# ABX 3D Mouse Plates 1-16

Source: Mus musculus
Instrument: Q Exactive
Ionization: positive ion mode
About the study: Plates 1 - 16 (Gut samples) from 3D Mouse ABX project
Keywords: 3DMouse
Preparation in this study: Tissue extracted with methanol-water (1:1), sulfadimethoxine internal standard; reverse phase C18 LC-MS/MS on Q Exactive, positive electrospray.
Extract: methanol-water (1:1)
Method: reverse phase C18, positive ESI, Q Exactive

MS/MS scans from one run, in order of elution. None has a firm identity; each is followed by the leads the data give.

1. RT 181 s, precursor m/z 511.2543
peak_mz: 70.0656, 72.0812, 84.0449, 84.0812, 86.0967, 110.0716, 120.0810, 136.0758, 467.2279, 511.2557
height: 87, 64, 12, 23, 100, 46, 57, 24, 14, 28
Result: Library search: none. No confident formula. By mass alone: 136.0758 C8H10NO+, 120.0810 C8H10N+, 110.0716 C5H8N3+, 86.0967 C5H12N+, 84.0812 C5H10N+, 84.0449 C4H6NO+, 72.0812 C4H10N+, 70.0656 C4H8N+. Possible markers: 136.0758 (tyrosine immonium), 120.0810 (phenylalanine immonium), 110.0716 (histidine immonium).

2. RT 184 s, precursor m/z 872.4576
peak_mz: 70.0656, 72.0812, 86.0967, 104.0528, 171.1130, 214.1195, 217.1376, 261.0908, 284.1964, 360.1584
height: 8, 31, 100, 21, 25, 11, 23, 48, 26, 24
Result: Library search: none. No confident formula. By mass alone: 86.0967 C5H12N+, 72.0812 C4H10N+, 70.0656 C4H8N+. Possible markers: 86.0967 (leucine or isoleucine immonium).

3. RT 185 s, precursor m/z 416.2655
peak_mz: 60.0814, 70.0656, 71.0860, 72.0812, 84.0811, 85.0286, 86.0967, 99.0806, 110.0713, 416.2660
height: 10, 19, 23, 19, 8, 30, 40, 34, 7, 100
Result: A weak lead: CAR 14:2;O3, C21H37NO7, [M+H]+. Estimated probability 0.57.
Fragment ions: 416.2660 = precursor; 99.0806 = C6H11O+; 86.0967 = C5H12N+; 85.0286 = C4H5O2+; 84.0811 = C5H10N+; 72.0812 = C4H10N+; 71.0860 = C5H11+; 70.0656 = C4H8N+; 60.0814 = C3H10N+

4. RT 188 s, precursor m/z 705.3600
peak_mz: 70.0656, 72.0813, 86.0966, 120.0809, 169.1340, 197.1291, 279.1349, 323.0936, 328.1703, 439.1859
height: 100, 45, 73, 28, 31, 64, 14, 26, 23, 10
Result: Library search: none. No confident formula. By mass alone: 169.1340 C9H17N2O+, 120.0809 C8H10N+, 86.0966 C5H12N+, 72.0813 C4H10N+, 70.0656 C4H8N+. Possible markers: 120.0809 (phenylalanine immonium), 86.0966 (leucine or isoleucine immonium), 70.0656 (proline immonium).

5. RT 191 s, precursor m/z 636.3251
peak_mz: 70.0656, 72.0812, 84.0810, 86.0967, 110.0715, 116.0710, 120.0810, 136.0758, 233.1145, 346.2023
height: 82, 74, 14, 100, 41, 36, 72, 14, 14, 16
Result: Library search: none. No confident formula. By mass alone: 136.0758 C8H10NO+, 120.0810 C8H10N+, 116.0710 C5H10NO2+, 110.0715 C5H8N3+, 86.0967 C5H12N+, 84.0810 C5H10N+, 72.0812 C4H10N+, 70.0656 C4H8N+. Possible markers: 120.0810 (phenylalanine immonium), 110.0715 (histidine immonium), 86.0967 (leucine or isoleucine immonium).

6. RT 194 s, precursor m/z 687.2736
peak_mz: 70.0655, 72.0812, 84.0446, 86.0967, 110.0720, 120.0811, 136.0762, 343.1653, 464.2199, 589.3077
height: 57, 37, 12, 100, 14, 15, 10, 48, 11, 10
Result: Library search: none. No confident formula. By mass alone: 136.0762 C8H10NO+, 120.0811 C8H10N+, 86.0967 C5H12N+, 84.0446 C4H6NO+, 72.0812 C4H10N+, 70.0655 C4H8N+. Possible markers: 120.0811 (phenylalanine immonium), 86.0967 (leucine or isoleucine immonium), 70.0655 (proline immonium).

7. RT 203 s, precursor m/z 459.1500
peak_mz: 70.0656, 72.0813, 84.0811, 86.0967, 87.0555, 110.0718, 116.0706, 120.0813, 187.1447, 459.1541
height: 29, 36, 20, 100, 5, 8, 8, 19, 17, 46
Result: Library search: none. No confident formula. By mass alone: 120.0813 C8H10N+, 116.0706 C5H10NO2+, 87.0555 C3H7N2O+, 86.0967 C5H12N+, 84.0811 C5H10N+, 72.0813 C4H10N+, 70.0656 C4H8N+. Possible markers: 120.0813 (phenylalanine immonium), 86.0967 (leucine or isoleucine immonium), 84.0811 (lysine or pipecolate immonium).

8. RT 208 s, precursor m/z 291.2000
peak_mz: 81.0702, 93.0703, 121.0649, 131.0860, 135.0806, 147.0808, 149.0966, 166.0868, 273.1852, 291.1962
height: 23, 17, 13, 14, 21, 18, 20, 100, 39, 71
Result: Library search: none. No confident formula. By mass alone: 81.0702 C6H9+.

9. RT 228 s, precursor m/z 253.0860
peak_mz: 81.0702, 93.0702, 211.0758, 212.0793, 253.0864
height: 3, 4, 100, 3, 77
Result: Likely formula C16H12O3 ([M+H]+, ion C16H13O3+). Estimated probability 0.82.
Fragment ions: 253.0864 = precursor; 211.0758 = C14H11O2+ (C2H2O lost)

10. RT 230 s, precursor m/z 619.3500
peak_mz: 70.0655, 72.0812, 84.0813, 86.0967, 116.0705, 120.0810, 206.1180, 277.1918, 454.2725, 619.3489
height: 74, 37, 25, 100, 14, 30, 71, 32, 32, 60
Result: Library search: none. No confident formula. By mass alone: 120.0810 C8H10N+, 116.0705 C5H10NO2+, 86.0967 C5H12N+, 84.0813 C5H10N+, 72.0812 C4H10N+, 70.0655 C4H8N+. Possible markers: 120.0810 (phenylalanine immonium), 86.0967 (leucine or isoleucine immonium), 84.0813 (lysine or pipecolate immonium).

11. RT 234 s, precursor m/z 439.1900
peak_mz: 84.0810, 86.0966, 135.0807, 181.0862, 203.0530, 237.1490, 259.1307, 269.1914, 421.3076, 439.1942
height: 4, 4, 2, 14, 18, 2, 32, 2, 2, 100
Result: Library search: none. No confident formula. By mass alone: 135.0807 C9H11O+, 86.0966 C5H12N+, 84.0810 C5H10N+.

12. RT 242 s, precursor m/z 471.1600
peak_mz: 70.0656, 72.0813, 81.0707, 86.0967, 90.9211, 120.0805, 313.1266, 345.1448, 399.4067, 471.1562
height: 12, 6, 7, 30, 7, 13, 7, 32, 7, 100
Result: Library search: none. No confident formula. By mass alone: 120.0805 C8H10N+, 86.0967 C5H12N+, 81.0707 C6H9+, 72.0813 C4H10N+, 70.0656 C4H8N+. Possible markers: 120.0805 (phenylalanine immonium), 86.0967 (leucine or isoleucine immonium), 70.0656 (proline immonium).

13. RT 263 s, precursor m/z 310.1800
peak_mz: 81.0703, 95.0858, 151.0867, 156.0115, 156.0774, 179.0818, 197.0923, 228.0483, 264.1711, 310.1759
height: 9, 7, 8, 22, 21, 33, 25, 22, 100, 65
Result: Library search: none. No confident formula. By mass alone: 95.0858 C7H11+, 81.0703 C6H9+.

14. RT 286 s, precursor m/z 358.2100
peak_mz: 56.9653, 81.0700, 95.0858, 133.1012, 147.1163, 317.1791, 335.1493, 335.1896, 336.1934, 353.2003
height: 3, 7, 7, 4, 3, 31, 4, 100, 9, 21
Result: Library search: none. No confident formula. By mass alone: 95.0858 C7H11+, 81.0700 C6H9+.

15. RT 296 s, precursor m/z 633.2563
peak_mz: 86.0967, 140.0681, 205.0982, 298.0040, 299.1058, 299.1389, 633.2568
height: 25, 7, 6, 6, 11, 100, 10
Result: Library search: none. Ranked ion formulas (unconfirmed): C36H38N2NaO7+, score 0.09. By mass alone: 86.0967 C5H12N+. Possible markers: 86.0967 (leucine or isoleucine immonium).

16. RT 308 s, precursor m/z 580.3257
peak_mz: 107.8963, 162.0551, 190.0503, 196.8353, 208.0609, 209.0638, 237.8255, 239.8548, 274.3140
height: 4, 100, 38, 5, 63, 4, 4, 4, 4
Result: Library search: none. Ranked ion formulas (unconfirmed): C34H46NO7+, score 0.12.

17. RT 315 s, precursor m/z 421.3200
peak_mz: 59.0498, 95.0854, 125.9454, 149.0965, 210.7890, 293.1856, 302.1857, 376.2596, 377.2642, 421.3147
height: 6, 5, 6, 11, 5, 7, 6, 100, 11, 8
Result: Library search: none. No confident formula. By mass alone: 149.0965 C10H13O+, 95.0854 C7H11+, 59.0498 C3H7O+.

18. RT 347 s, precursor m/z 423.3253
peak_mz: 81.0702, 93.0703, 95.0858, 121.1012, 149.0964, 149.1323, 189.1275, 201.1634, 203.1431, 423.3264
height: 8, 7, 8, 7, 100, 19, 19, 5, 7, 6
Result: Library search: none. Ranked ion formulas (unconfirmed): C29H43O2+, score 0.88. Assuming C29H43O2+: fragments: 203.1431 C14H19O+, 201.1634 C15H21+, 189.1275 C13H17O+, 149.1323 C11H17+, 149.0964 C10H13O+, 121.1012 C9H13+, 95.0858 C7H11+, 93.0703 C7H9+, 81.0702 C6H9+.

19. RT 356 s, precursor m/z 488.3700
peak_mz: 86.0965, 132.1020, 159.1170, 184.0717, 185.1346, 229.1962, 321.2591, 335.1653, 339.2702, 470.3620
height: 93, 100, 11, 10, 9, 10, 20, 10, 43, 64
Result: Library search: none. Ranked ion formulas (unconfirmed): C25H50N3O6+, score 0.76. The first would be C25H49N3O6 as [M+H]+. Assuming C25H50N3O6+: assigned ions: 470.3620 C25H48N3O5+, 339.2702 C24H35O+, 229.1962 C17H25+, 184.0717 C7H10N3O3+, 159.1170 C12H15+, 132.1020 C6H14NO2+, 86.0965 C5H12N+.

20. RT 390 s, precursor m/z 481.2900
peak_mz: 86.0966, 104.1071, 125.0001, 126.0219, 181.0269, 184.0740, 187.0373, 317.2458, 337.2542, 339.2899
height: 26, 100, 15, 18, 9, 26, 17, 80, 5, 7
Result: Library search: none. No confident formula. By mass alone: 104.1071 C5H14NO+, 86.0966 C5H12N+. Possible markers: 104.1071 (choline).

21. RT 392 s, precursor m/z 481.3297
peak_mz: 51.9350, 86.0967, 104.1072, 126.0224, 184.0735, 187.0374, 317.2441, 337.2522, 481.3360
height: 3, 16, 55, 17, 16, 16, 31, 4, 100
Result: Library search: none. No confident formula. By mass alone: 104.1072 C5H14NO+, 86.0967 C5H12N+. Possible markers: 104.1072 (choline).

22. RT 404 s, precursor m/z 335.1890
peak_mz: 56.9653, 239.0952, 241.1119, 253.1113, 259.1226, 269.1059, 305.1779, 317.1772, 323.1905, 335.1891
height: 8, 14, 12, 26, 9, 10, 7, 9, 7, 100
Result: Likely calcium adduct ion: CaC18H31O3+. Estimated probability 0.62.

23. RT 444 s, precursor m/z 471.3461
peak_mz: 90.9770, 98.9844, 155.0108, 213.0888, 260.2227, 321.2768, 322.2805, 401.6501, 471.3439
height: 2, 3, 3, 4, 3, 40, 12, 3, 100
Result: Likely formula C28H48O4 ([M+Na]+, ion C28H48NaO4+). Estimated probability 0.70.
Structure candidates for C28H48O4 [M+Na]+, most likely first: 14% Cc1c(O)cc2c(c1C)OC(C)(CCCC(C)CCCC(C)(O)CCCC(C)(C)O)CC2 (in silico); 86% something else
Fragment ions: 471.3439 = precursor; 321.2768 = C19H38NaO2+; 213.0888 = C12H14NaO2+

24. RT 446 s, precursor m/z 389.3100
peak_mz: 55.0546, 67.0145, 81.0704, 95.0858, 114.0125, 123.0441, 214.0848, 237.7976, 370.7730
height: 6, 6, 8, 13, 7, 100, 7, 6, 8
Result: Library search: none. No confident formula. By mass alone: 95.0858 C7H11+, 81.0704 C6H9+, 55.0546 C4H7+.

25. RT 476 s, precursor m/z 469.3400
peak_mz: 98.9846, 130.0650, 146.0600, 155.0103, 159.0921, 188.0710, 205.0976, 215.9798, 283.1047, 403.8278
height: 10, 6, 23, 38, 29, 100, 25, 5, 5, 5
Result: A weak lead: FA 18:1 amide of tryptophan, C29H44N2O3, [M+H]+. Estimated probability 0.51.
Fragment ions: 205.0976 = C11H13N2O2+; 188.0710 = C11H10NO2+; 159.0921 = C10H11N2+; 146.0600 = C9H8NO+; 130.0650 = C9H8N+

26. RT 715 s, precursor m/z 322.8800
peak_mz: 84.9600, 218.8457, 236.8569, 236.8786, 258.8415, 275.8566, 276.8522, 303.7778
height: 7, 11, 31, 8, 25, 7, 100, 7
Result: Reads as inorganic or metal-containing ion. Estimated probability 0.80.
